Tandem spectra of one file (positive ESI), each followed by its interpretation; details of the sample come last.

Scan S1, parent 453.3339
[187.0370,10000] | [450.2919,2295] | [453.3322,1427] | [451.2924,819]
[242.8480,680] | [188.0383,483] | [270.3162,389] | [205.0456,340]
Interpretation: Candidate ion formulas, none certain: C23H50O6P+, score 0.14. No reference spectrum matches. Eluted at 9.9 min.

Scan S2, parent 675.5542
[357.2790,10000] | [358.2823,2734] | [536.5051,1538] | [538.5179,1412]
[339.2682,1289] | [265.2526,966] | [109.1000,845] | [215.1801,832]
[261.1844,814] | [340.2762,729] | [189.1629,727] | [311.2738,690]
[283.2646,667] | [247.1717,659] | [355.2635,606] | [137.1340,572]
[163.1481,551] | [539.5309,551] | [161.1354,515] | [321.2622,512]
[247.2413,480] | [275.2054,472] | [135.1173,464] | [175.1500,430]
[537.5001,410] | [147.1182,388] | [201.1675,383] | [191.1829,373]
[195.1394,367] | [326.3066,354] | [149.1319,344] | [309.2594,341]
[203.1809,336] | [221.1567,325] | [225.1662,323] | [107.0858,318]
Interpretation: Likely formula C42H74O6 ([M+H]+, ion C42H75O6+). This scan alone may not settle the call. Eluted at 9.6 min.
Chance of each structure for C42H74O6 [M+H]+: CCCCCCC(O)CCCCCCCCCCC(=O)OC1CCC2(C)C(C1)CC(O)C1C2CCC2(C)C(C(C)CCC(=O)O)CCC12 (in silico), p=11%; CCCCCCCCCCCCCCCCCC(=O)OC1CCC2(C)C(C1)CC(O)C1C2CC(O)C2(C)C(C(C)CCC(=O)O)CCC12, p=4%; other, p=85%
Peak formulas, by exact mass: 135.1173 C10H15+; 163.1481 C12H19+; 215.1801 C16H23+; 247.2413 C18H31+; 261.1844 C17H25O2+; 265.2526 C18H33O+; 311.2738 C23H35+; 339.2682 C24H35O+; 355.2635 C24H35O2+; 357.2790 C24H37O2+

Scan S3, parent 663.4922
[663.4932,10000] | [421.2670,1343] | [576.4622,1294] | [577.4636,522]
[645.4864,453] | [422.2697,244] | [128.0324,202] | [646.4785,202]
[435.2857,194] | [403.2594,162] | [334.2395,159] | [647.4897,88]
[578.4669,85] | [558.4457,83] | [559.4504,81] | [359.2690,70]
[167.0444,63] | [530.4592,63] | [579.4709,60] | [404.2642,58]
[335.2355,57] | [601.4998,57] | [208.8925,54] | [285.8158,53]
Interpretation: [M+Na]+ of C36H68N2O7; a weak lead is Topostin D (D640), CCCCCCCCCCCCCC(CC(=O)NCC(=O)NC(CO)C(=O)O)OC(=O)CCCCCCCCCCCC(C)C or something close to it. Eluted at 9.8 min.
Chance of each structure for C36H68N2O7 [M+Na]+: CC(C)CCCCCCCCCCCC(=O)OC(CCCCCCCCCCC(C)C)CC(=O)NCC(=O)NC(CO)C(=O)O, p=30%; Topostin D (D640), CCCCCCCCCCCCCC(CC(=O)NCC(=O)NC(CO)C(=O)O)OC(=O)CCCCCCCCCCCC(C)C, p=11%; NAGlySer 15:0/16:0, CCCCCCCCCCCCCCC(=O)OC(CCCCCCCC)CCCCCCC(=O)NCC(=O)NC(CO)C(=O)O, p=4%; CC(C)CCCCCCCCCCCC(CC(=O)NCC(=O)NC(CO)C(=O)O)OC(=O)CCCCCCCCCCC(C)C (in silico), p=3%; other, p=52%
Peak formulas, by exact mass: 128.0324 C3H7NNaO3+; 167.0444 C7H7N2O3+; 359.2690 C22H35N2O2+; 421.2670 C21H38N2NaO5+; 576.4622 C35H62NO5+ loss of CH6NNaO2; 663.4932 C36H68N2NaO7+ precursor

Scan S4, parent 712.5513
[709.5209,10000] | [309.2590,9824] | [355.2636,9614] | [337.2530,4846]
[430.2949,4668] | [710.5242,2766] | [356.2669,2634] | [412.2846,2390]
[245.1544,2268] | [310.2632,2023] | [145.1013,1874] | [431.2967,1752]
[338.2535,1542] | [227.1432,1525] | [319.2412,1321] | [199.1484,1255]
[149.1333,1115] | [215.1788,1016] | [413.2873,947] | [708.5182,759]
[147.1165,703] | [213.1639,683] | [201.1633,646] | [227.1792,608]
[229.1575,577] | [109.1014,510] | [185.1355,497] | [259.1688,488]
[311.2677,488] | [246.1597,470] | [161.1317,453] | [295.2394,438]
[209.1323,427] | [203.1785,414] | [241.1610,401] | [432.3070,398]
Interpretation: Likely formula C44H73NO6 ([M+H]+, ion C44H74NO6+). Eluted at 9.9 min.

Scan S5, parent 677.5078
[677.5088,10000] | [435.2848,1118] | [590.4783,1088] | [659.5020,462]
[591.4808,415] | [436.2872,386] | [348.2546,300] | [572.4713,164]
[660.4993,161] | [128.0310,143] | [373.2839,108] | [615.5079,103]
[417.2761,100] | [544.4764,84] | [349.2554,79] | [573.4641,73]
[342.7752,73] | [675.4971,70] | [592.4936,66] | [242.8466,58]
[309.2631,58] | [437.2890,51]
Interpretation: Best ion formula, uncertain: C37H70N2NaO7+. This scan alone may not settle the call. Eluted at 10.0 min.

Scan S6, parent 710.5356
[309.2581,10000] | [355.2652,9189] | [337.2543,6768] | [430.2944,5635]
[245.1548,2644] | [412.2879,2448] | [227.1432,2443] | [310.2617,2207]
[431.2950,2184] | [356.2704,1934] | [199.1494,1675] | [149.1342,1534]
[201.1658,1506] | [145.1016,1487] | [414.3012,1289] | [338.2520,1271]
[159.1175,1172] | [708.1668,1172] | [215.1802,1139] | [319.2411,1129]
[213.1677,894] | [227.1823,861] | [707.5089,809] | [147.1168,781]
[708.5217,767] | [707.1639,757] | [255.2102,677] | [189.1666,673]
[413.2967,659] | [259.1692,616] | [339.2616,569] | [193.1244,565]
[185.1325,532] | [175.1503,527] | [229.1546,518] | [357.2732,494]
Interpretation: Likely formula C44H71NO6 ([M+H]+, ion C44H72NO6+). Eluted at 9.6 min.

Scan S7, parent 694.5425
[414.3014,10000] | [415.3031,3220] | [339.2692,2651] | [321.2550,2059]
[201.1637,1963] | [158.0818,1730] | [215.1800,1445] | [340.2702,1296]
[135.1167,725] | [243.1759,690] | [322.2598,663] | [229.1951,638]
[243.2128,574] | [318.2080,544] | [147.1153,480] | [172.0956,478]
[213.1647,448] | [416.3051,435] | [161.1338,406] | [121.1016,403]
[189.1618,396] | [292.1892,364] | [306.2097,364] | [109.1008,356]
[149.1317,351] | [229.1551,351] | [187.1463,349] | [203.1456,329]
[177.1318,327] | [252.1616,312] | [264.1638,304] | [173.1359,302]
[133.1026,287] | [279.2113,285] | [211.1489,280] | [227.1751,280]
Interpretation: [M+H-H2O]+ of C44H73NO6; a weak lead is CCCCCC=CCC=CCCCCCCCC(=O)OC1CCC2(C)C(CCC3C2CC(O)C2(C)C(C(C)CCC(=O)NCC(=O)O)CCC32)C1 or something close to it. Eluted at 9.6 min.
Chance of each structure for C44H73NO6 [M+H-H2O]+: CCCCCC=CCC=CCCCCCCCC(=O)OC1CCC2(C)C(CCC3C2CC(O)C2(C)C(C(C)CCC(=O)NCC(=O)O)CCC32)C1, p=57%; other, p=43%
Peak formulas, by exact mass: 121.1016 C9H13+; 135.1167 C10H15+; 158.0818 C7H12NO3+; 201.1637 C15H21+; 213.1647 C16H21+; 215.1800 C16H23+; 229.1951 C17H25+; 339.2692 C24H35O+; 414.3014 C26H40NO3+

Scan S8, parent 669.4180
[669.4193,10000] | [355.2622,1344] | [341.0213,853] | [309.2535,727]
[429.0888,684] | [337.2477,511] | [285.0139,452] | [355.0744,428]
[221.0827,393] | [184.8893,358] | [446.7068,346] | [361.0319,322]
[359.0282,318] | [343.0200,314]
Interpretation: Best ion formula, uncertain: C34H62NaO11+. Another ion of the same compound would help confirm this. Eluted at 9.3 min.

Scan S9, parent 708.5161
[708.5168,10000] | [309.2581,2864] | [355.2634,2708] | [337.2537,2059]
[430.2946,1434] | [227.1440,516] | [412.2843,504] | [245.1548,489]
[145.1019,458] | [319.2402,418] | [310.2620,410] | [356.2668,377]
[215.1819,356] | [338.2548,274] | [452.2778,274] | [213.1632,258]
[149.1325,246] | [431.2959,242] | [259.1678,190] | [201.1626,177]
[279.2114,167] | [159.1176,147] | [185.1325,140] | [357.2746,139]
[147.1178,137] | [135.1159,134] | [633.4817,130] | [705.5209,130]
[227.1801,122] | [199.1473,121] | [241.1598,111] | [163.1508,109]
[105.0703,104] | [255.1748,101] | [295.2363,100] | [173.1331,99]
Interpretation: Likely formula C42H71NO6 ([M+Na]+, ion C42H71NNaO6+). Another ion of the same compound would help confirm this. Eluted at 9.9 min.
Peak formulas, by exact mass: 145.1019 C11H13+; 147.1178 C11H15+; 149.1325 C11H17+; 159.1176 C12H15+; 185.1325 C14H17+; 199.1473 C15H19+; 213.1632 C16H21+; 227.1440 C16H19O+; 227.1801 C17H23+; 245.1548 C16H21O2+; 259.1678 C15H24NaO2+; 279.2114 C21H27+; 309.2581 C23H33+; 337.2537 C24H33O+; 355.2634 C24H35O2+; 412.2843 C26H38NO3+; 430.2946 C26H40NO4+; 452.2778 C26H39NNaO4+; 708.5168 C42H71NNaO6+ precursor

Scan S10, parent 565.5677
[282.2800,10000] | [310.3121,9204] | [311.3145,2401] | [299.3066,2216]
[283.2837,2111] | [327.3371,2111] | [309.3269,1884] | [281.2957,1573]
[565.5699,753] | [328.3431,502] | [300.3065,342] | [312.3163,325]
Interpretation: Likely N-[2-(hexadecanoylamino)ethyl]octadecanamide, CCCCCCCCCCCCCCCCCC(=O)NCCNC(=O)CCCCCCCCCCCCCCC or a close isomer (C36H72N2O2, [M+H]+). Likely class: Fatty Acyls. Eluted at 9.4 min.
Chance of each structure for C36H72N2O2 [M+H]+: N-[2-(hexadecanoylamino)ethyl]octadecanamide, CCCCCCCCCCCCCCCCCC(=O)NCCNC(=O)CCCCCCCCCCCCCCC, p=73%; other, p=27%
Peak formulas, by exact mass: 281.2957 C18H37N2+; 282.2800 C18H36NO+; 299.3066 C18H39N2O+; 309.3269 C20H41N2+; 327.3371 C20H43N2O+; 565.5699 C36H73N2O2+ precursor

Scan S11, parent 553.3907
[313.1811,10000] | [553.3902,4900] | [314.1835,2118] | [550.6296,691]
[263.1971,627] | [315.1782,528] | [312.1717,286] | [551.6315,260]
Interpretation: Likely formula C30H58O5S ([M+Na]+, ion C30H58NaO5S+). Eluted at 9.8 min.
Chance of each structure for C30H58O5S [M+Na]+: Didodecyl 3,3'-sulphinylbispropionate, CCCCCCCCCCCCOC(=O)CC[S+]([O-])CCC(=O)OCCCCCCCCCCCC, p=37%; other, p=63%
Peak formulas, by exact mass: 313.1811 C15H30NaO3S+; 553.3902 C30H58NaO5S+ precursor

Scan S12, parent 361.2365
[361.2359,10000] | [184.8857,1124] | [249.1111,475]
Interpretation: Best ion formula, uncertain: C20H34NaO4+. This scan alone may not settle the call. Eluted at 9.6 min.

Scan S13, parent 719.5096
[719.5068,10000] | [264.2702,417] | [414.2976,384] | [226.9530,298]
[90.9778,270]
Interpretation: Best ion formula, uncertain: C40H72NaO9+. Another ion of the same compound would help confirm this. Eluted at 9.5 min.

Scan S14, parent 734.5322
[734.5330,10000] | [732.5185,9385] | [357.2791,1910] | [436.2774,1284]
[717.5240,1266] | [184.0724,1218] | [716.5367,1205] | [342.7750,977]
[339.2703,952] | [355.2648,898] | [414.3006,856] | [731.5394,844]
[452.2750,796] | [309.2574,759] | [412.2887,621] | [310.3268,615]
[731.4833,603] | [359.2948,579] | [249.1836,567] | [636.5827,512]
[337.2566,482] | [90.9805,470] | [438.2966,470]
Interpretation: Best ion formula, uncertain: C44H73NNaO6+. This scan alone may not settle the call. Eluted at 9.6 min.

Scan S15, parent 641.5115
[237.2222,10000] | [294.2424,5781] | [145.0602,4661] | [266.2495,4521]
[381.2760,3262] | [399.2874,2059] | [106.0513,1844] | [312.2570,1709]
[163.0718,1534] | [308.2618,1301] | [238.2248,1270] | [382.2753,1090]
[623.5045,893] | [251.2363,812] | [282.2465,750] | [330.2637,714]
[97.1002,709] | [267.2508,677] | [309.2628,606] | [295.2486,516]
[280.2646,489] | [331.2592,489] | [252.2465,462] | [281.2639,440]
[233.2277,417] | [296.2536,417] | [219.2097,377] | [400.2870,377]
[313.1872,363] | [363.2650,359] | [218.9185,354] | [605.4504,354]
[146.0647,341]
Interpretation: Likely formula C36H68N2O7 ([M+H]+, ion C36H69N2O7+). Eluted at 9.8 min.
Chance of each structure for C36H68N2O7 [M+H]+: Topostin D (D640), CCCCCCCCCCCCCC(CC(=O)NCC(=O)NC(CO)C(=O)O)OC(=O)CCCCCCCCCCCC(C)C, p=21%; CC(C)CCCCCCCCCCCC(=O)OC(CCCCCCCCCCC(C)C)CC(=O)NCC(=O)NC(CO)C(=O)O, p=20%; NAGlySer 15:0/16:0, CCCCCCCCCCCCCCC(=O)OC(CCCCCCCC)CCCCCCC(=O)NCC(=O)NC(CO)C(=O)O, p=13%; other, p=46%
Peak formulas, by exact mass: 145.0602 C5H9N2O3+; 163.0718 C5H11N2O4+; 237.2222 C16H29O+; 251.2363 C17H31O+; 280.2646 C18H34NO+; 294.2424 C18H32NO2+; 312.2570 C21H32N2+•; 330.2637 C18H36NO4+; 331.2592 C17H35N2O4+; 381.2760 C21H37N2O4+

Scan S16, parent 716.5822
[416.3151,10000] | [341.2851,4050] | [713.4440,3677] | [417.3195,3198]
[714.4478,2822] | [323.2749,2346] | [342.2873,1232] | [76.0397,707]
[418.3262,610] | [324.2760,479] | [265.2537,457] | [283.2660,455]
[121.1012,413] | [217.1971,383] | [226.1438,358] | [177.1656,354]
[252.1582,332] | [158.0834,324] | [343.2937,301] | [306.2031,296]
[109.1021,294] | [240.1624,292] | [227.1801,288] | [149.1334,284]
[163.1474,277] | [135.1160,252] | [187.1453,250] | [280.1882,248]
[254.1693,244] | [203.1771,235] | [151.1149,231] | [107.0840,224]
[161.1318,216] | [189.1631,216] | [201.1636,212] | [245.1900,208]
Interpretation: Best ion formula, uncertain: C44H78NO6+. Eluted at 9.6 min.
Chance of each structure for C44H77NO6 [M+H]+: CCCCCCC(O)CCCCCCCCCCC(=O)OC1CCC2(C)C(CCC3C2CCC2(C)C(C(C)CCC(=O)NCC(=O)O)CCC32)C1 (in silico), p=18%; other, p=82%
Peak formulas, by exact mass: 76.0397 C2H6NO2+; 121.1012 C9H13+; 265.2537 C18H33O+; 341.2851 C24H37O+; 416.3151 C26H42NO3+

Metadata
Organism or sample type: Homo sapiens
Mass spectrometer: maXis
Preparation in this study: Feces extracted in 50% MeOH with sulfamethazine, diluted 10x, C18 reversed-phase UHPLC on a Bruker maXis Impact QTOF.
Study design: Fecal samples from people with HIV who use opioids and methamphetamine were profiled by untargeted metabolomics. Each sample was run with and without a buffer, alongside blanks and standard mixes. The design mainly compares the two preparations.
Sample: treatment: with buffer; material: feces; method: C18 RP-UHPLC, Bruker maXis Impact; clinical group: HIV infection with opioid and methamphetamine addiction; extract: 50% methanol
Study: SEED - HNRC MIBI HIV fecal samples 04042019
